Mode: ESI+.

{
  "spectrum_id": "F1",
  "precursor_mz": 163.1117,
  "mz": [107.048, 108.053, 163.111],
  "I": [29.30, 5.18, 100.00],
  "ann": ["C7H7O+", "", "precursor"]
}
Ion C11H15O+, likely [M+H]+ of C11H14O; structure open. (p = 0.79). Elutes at 251 s.

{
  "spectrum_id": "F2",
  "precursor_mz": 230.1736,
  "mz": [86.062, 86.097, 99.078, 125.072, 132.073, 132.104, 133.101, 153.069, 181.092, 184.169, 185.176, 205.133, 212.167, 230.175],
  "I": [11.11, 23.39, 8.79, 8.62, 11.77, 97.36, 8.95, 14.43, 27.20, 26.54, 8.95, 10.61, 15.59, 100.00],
  "ann": ["", "C5H12N+", "", "", "", "C6H14NO2+", "C10H13+", "", "", "C11H22NO+", "", "", "", "precursor"]
}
Ion C12H24NO3+, likely [M+H]+ of C12H23NO3; structure open. A better scan would help confirm this. (p = 0.92). Elutes at 251 s.

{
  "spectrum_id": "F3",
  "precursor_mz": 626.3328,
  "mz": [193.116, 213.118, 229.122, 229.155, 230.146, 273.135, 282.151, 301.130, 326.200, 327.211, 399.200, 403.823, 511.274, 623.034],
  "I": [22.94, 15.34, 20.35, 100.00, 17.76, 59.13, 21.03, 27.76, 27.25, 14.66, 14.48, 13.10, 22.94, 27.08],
  "ann": ["", "C5H17N4O5+", "C15H17O2+", "C11H21N2O3+", "", "", "", "", "", "", "", "", "", ""]
}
Tentative composition C31H44N7O7+. A better scan would help confirm this. (p = 0.61). Elutes at 252 s.

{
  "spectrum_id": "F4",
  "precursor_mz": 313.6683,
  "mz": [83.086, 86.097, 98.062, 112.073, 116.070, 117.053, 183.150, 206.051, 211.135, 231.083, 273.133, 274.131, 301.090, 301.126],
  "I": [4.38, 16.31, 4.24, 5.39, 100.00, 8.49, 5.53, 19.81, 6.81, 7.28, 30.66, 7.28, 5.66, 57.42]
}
Fragments with one fitting formula: 86.097 C5H12N+. Formula: undetermined. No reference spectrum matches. Elutes at 263 s.

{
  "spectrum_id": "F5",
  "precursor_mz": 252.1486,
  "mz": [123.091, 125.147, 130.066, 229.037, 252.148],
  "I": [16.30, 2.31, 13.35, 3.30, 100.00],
  "ann": ["C7H11N2+", "", "C9H8N+", "", "precursor"]
}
Ion C16H18N3+, likely [M+H]+ of C16H17N3; structure open. Class: Indoles and derivatives. (p = 0.80). Elutes at 264 s.

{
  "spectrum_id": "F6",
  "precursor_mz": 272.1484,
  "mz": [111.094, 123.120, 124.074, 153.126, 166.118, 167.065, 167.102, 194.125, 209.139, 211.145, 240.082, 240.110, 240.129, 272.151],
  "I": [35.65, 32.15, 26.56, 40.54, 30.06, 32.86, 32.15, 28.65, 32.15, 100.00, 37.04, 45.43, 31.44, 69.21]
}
Tentative composition C13H22NO5+. A better scan would help confirm this. Elutes at 266 s.

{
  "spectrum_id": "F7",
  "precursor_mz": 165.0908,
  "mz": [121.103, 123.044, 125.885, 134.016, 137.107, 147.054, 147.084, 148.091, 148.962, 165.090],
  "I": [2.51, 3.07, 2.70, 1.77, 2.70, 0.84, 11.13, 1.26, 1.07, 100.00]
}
Ion C10H13O2+, likely [M+H]+ of C10H12O2; structure open. Elutes at 273 s.

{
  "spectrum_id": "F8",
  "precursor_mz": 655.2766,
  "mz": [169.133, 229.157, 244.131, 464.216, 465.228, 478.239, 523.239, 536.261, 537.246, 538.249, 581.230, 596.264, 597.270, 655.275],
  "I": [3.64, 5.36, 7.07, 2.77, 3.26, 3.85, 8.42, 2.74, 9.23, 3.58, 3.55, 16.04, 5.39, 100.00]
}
Neutral losses: C5H8O4 to 523.239. Formula: undetermined. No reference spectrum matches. Elutes at 276 s.

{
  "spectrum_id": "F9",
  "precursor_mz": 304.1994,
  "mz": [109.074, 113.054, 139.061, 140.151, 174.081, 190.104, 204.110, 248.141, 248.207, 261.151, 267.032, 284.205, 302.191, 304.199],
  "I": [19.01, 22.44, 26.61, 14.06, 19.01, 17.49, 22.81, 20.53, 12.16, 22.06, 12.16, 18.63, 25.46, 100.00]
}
Tentative composition C17H26N3O2+. A better scan would help confirm this. Some main peaks are unassigned, so the spectrum may be mixed. Elutes at 278 s.

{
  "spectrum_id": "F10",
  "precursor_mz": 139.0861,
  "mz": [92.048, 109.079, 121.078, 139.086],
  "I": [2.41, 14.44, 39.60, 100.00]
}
Tentative composition C7H11N2O+. A better scan would help confirm this. Elutes at 290 s.

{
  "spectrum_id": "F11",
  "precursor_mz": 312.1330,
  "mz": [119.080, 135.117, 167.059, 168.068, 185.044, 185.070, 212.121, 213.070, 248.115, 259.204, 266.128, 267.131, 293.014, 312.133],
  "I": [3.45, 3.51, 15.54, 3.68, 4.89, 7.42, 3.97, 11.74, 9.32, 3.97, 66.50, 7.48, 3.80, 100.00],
  "ann": ["C4H11N2O2+", "", "C11H7N2+", "", "", "C11H9N2O+", "", "", "", "", "C16H16N3O+", "", "", "precursor"]
}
Ion C17H18N3O3+, likely [M+H]+ of C17H17N3O3; structure open. (p = 0.83). Elutes at 298 s.

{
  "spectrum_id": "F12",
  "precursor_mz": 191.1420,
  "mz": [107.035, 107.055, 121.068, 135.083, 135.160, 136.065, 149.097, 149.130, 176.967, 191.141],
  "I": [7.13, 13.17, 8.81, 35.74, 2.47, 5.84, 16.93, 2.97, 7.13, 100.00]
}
Composition C13H19O+; not identified further. A better scan would help confirm this. Elutes at 299 s.

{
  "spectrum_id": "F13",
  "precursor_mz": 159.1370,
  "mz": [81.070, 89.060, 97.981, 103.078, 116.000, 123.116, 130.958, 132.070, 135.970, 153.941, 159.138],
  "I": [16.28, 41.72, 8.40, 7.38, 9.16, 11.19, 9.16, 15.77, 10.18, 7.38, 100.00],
  "ann": ["C6H9+", "", "", "", "", "C9H15+", "", "", "", "", "precursor"]
}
Tentatively Perlargonic acid, CCCCCCCCC(=O)O (C9H18O2, [M+H]+). (p = 0.61). Elutes at 306 s.
Ranked candidates for C9H18O2 [M+H]+: 0.61 Perlargonic acid, CCCCCCCCC(=O)O; 0.04 Pentyl butyrate, CCCCCOC(=O)CCC; 0.35 not listed

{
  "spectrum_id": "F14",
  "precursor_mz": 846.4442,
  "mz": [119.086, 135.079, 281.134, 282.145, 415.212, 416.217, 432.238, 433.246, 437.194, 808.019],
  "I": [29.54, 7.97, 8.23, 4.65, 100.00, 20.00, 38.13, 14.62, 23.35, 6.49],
  "ann": ["C9H11+", "C9H11O+", "C22H17+", "", "", "", "C24H34NO6+", "", "", ""]
}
Tentative composition C48H64NO12+. This ion alone may not settle the call. (p = 0.71). Elutes at 313 s.

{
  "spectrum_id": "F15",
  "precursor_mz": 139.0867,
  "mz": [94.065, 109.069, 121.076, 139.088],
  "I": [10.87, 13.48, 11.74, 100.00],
  "ann": ["C6H8N+", "", "C7H9N2+", "precursor"]
}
Ion C7H11N2O+, likely [M+H]+ of C7H10N2O; structure open. (p = 0.90). Elutes at 324 s.
Ranked candidates for C7H10N2O [M+H]+: 0.30 2-amino-1-pyridin-4-ylethanol, NCC(O)c1ccncc1; 0.10 2-amino-1-pyridin-3-ylethanol, NCC(O)c1cccnc1; 0.07 2,3,3a,4-tetrahydro-1H-indazol-3-ol, OC1NNC2=CC=CCC21; 0.53 not listed

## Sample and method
Sample origin: Staphylococcus saprophyticus
Instrument: maXis
Study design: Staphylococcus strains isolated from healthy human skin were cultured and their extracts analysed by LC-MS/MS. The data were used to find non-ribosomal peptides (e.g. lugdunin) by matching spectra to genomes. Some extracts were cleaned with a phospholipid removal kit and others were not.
This injection: material: bacterial culture supernatant extract; medium: Tryptic Soy Broth; extract: methanol; setting: healthy human skin isolate
Dataset: Staphylococcus healthy skin isolates
